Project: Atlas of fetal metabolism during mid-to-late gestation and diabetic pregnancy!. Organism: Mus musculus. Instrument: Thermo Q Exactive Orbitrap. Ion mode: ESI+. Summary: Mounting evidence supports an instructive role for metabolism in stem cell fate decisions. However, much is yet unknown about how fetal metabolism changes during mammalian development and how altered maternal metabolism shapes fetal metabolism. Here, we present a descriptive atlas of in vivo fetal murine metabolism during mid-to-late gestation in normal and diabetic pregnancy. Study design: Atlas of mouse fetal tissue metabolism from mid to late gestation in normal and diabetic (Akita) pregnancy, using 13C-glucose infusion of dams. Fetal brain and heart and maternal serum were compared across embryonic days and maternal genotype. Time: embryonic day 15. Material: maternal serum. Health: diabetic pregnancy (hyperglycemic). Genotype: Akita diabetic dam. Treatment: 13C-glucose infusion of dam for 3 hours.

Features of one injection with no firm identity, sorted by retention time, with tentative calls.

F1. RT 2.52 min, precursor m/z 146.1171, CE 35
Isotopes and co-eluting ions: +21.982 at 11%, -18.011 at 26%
55.0549	6	C4H7+ loss of C3H9NO2
69.0703	23	C5H9+ loss of C2H7NO2
71.0497	16	C4H7O+ loss of C3H9NO
76.0398	31	C2H6NO2+ loss of C5H10
83.0860	91	C6H11+ loss of CH5NO2
86.0604	8	C4H8NO+ loss of C3H8O
86.0968	8	C5H12N+ loss of C2H4O2
93.0700	11	C7H9+ loss of 2 H2O + NH3
100.0217	5
100.0760	5	C5H10NO+ loss of C2H6O
111.0805	55	C7H11O+ loss of H2O + NH3
113.8859	4
118.0651	100
128.0710	5
128.1065	20	C7H14NO+ loss of H2O
129.0911	19	C7H13O2+ loss of NH3
146.1171	18	C7H16NO2+ precursor
Result: Composition C7H16NO2+; not identified further.

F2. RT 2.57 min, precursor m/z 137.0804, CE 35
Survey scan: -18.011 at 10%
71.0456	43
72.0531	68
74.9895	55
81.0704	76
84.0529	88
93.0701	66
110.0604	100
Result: Tentative composition C5H13O4+. Some main peaks are unassigned, so the spectrum may be mixed.

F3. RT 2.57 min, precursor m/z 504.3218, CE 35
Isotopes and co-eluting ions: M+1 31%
57.0705	4	C4H9+
263.0458	11	C13H12O4P+
319.1086	45	C17H20O4P+
375.1709	100	C21H28O4P+
431.2335	6	C25H36O4P+ loss of C4H11N
Result: [M+NH4]+ of C29H43O4P; best candidate, uncertain: CC(C)(C)c1cc2c(c(C(C)(C)C)c1)OP(=O)(O)Oc1c(cc(C(C)(C)C)cc1C(C)(C)C)C2.
Candidates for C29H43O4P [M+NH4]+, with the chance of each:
0.62 CC(C)(C)c1cc2c(c(C(C)(C)C)c1)OP(=O)(O)Oc1c(cc(C(C)(C)C)cc1C(C)(C)C)C2
0.38 not listed

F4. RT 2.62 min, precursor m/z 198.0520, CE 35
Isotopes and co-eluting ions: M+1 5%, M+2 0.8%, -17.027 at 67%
181.0256	100	C5H10O5P+ loss of NH3
Result: Tentative composition C5H13NO5P+.

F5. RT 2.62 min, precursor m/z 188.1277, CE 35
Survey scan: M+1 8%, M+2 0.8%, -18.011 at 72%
67.0548	6	C5H7+
79.0548	6	C6H7+
83.0860	16	C6H11+
93.0700	5	C7H9+ loss of C2H9NO3
97.1015	40	C7H13+ loss of C2H5NO3
100.0761	3
100.1124	3
107.0856	37	C8H11+ loss of CH7NO3
109.1014	5	C8H13+ loss of CH5NO3
111.0809	3
124.1120	19	C8H14N+ loss of CH2O2 + H2O
125.0960	64	C8H13O+ loss of CH5NO2
135.0802	31	C9H11O+ loss of 2 H2O + NH3
142.1224	33	C8H16NO+ loss of CH2O2
152.1066	16	C9H14NO+ loss of 2 H2O
153.0906	29	C9H13O2+ loss of H2O + NH3
170.1172	100	C9H16NO2+ loss of H2O
171.1017	5	C9H15O3+ loss of NH3
Result: [M+H]+ of C9H17NO3; best candidate, uncertain: 9-amino-9-oxononanoic acid, NC(=O)CCCCCCCC(=O)O.
Candidates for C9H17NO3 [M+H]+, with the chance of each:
0.53 9-amino-9-oxononanoic acid, NC(=O)CCCCCCCC(=O)O
0.07 8-amino-7-oxononanoic acid, CC(N)C(=O)CCCCCC(=O)O
0.05 8-amino-2-methyl-8-oxooctanoic acid, CC(CCCCCC(N)=O)C(=O)O
0.35 not listed

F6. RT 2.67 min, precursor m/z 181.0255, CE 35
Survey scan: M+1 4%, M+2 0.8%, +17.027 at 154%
55.0548	1	C4H7+
71.0497	2	C4H7O+
83.0495	11	C5H7O+ loss of H3PO4
97.0053	1	CH6O3P+ loss of C4H4O2
98.9844	5	H4O4P+ loss of C5H6O
106.0368	1
123.0802	1
136.9993	1	C3H6O4P+ loss of C2H4O
151.0152	4	C4H8O4P+ loss of CH2O
181.0256	100	C5H10O5P+ precursor
Result: C5H10O5P+; most likely C5H9O5P as [M+H]+. No structure assigned.
Candidates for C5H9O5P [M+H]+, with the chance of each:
0.31 O=P12OCC(CO)(CO1)CO2
0.06 O=P1(O)OCC2(COC2)CO1 (in silico)
0.63 not listed

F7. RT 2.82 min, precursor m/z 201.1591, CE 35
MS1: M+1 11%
69.0704	2
81.0702	4
93.0701	4
95.0858	2
97.0649	3
97.1014	5	C7H13+
107.0858	3
111.1169	3
121.1011	25	C9H13+ loss of CH8N2O2
131.0853	3
138.1275	15	C9H16N+ loss of CH5NO2
139.1115	21	C9H15O+ loss of CH6N2O
149.0958	10
156.1380	17	C9H18NO+ loss of CH3NO
166.1222	8	C10H16NO+ loss of H2O + NH3
167.1067	4
184.1329	100	C10H18NO2+ loss of NH3
185.1173	3
Result: [M+H]+ of C10H20N2O2; best candidate, uncertain: decanediamide, NC(=O)CCCCCCCCC(N)=O.
Candidates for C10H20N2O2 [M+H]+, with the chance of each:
0.63 decanediamide, NC(=O)CCCCCCCCC(N)=O
0.03 2-methylnonanediamide, CC(CCCCCCC(N)=O)C(N)=O
0.34 not listed

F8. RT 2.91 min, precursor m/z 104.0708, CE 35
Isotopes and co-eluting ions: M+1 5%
57.0342	13	C3H5O+ loss of CH5NO
58.0659	5	C3H8N+ loss of CH2O2
62.0609	9	C2H8NO+ loss of C2H2O
86.0604	100	C4H8NO+ loss of H2O
104.0708	73	C4H10NO2+ precursor
Result: Tentatively 3-aminoisobutanoic acid, CC(CN)C(=O)O or a related isomer (C4H9NO2, [M+H]+).
Candidates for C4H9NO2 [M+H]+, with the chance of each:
0.40 3-aminoisobutanoic acid, CC(CN)C(=O)O
0.60 not listed

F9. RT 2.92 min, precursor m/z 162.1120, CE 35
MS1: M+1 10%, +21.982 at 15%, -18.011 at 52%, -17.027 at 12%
70.0657	19	C4H8N+ loss of C3H8O3
73.0112	17
75.0269	20
81.0702	13	C6H9+ loss of CH7NO3
88.0761	13	C4H10NO+ loss of C3H6O2
89.0493	11
90.0377	38
98.0968	78	C6H12N+ loss of CH2O2 + H2O
100.0761	14	C5H10NO+ loss of C2H6O2
116.0531	92
116.1074	44	C6H14NO+ loss of CH2O2
127.0757	38	C7H11O2+ loss of H2O + NH3
130.1027	11
132.1018	26	C6H14NO2+ loss of CH2O
132.8388	12
134.1173	20	C6H16NO2+ loss of CO
144.1017	66	C7H14NO2+ loss of H2O
162.1122	100	C7H16NO3+ precursor
Result: Composition C7H16NO3+; not identified further. Likely class: Carboxylic acids and derivatives.

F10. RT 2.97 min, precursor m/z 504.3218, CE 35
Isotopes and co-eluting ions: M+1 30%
57.0706	5	C4H9+
263.0457	10	C13H12O4P+
319.1084	43	C17H20O4P+
375.1708	100	C21H28O4P+
431.2335	5	C25H36O4P+ loss of C4H11N
Result: [M+NH4]+ of C29H43O4P; best candidate, uncertain: CC(C)(C)c1cc2c(c(C(C)(C)C)c1)OP(=O)(O)Oc1c(cc(C(C)(C)C)cc1C(C)(C)C)C2.
Candidates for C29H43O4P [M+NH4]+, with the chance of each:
0.61 CC(C)(C)c1cc2c(c(C(C)(C)C)c1)OP(=O)(O)Oc1c(cc(C(C)(C)C)cc1C(C)(C)C)C2
0.39 not listed

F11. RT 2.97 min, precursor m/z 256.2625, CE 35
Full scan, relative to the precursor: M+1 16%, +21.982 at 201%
57.0704	2	C4H9+
69.0704	1	C5H9+
71.0860	2	C5H11+
74.0604	2	C3H8NO+
83.0857	1	C6H11+
85.1016	1	C6H13+
88.0760	9	C4H10NO+
89.0600	1
98.0965	2	C6H12N+
102.0915	7	C5H12NO+
114.0914	1	C6H12NO+
116.1071	4	C6H14NO+
130.1225	1	C7H16NO+
156.1379	5	C9H18NO+
174.1486	18
193.1333	6
239.1384	3
256.2628	100	C16H34NO+ precursor
Result: [M+H]+ of C16H33NO; probably Palmitamide, CCCCCCCCCCCCCCCC(N)=O or a near isomer.
Candidates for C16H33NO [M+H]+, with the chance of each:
0.88 Palmitamide, CCCCCCCCCCCCCCCC(N)=O
0.12 not listed

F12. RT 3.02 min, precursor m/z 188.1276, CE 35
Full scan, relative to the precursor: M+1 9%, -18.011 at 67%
67.0549	5	C5H7+
79.0547	6	C6H7+
81.0707	3
83.0860	14	C6H11+
93.0702	5	C7H9+ loss of C2H9NO3
97.1015	35	C7H13+ loss of C2H5NO3
100.0761	3
100.1126	4
107.0857	40	C8H11+ loss of CH7NO3
109.1011	4	C8H13+ loss of CH5NO3
124.1120	15	C8H14N+ loss of CH2O2 + H2O
125.0960	62	C8H13O+ loss of CH5NO2
135.0801	30	C9H11O+ loss of 2 H2O + NH3
142.1224	35	C8H16NO+ loss of CH2O2
152.1068	15	C9H14NO+ loss of 2 H2O
153.0907	26	C9H13O2+ loss of H2O + NH3
170.1172	100	C9H16NO2+ loss of H2O
171.1020	4	C9H15O3+ loss of NH3
Result: [M+H]+ of C9H17NO3; best candidate, uncertain: 9-amino-9-oxononanoic acid, NC(=O)CCCCCCCC(=O)O.
Candidates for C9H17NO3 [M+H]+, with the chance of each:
0.53 9-amino-9-oxononanoic acid, NC(=O)CCCCCCCC(=O)O
0.07 8-amino-7-oxononanoic acid, CC(N)C(=O)CCCCCC(=O)O
0.05 8-amino-2-methyl-8-oxooctanoic acid, CC(CCCCCC(N)=O)C(=O)O
0.35 not listed

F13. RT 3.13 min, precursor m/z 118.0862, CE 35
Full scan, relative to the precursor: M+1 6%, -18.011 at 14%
56.0501	21	C3H6N+ loss of C2H6O2
59.3660	17
65.6623	19
74.0604	100	C3H8NO+ loss of C2H4O
89.0187	17
91.2861	24
104.5117	22
Result: Tentative composition C5H12NO2+.

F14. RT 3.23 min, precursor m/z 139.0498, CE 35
53.0741	5
83.0864	11
84.9703	7
93.0704	7
111.0807	10
121.0396	100	C6H5N2O+ loss of H2O
139.0495	39	C6H7N2O2+ precursor
Result: [M+H]+ of C6H6N2O2; best candidate, uncertain: Urocanic acid, O=C(O)C=Cc1cnc[nH]1. The spectrum may be mixed.
Candidates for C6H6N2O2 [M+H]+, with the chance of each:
0.62 Urocanic acid, O=C(O)C=Cc1cnc[nH]1
0.38 not listed

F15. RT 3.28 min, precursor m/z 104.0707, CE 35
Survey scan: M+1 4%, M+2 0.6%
56.8970	2
57.0342	16	C3H5O+ loss of CH5NO
58.0658	5	C3H8N+ loss of CH2O2
62.0606	2
73.9347	2
75.0444	2
86.0604	100	C4H8NO+ loss of H2O
104.0708	94	C4H10NO2+ precursor
Result: Tentatively 3-aminoisobutanoic acid, CC(CN)C(=O)O or a related isomer (C4H9NO2, [M+H]+).
Candidates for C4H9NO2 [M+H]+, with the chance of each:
0.40 3-aminoisobutanoic acid, CC(CN)C(=O)O
0.60 not listed
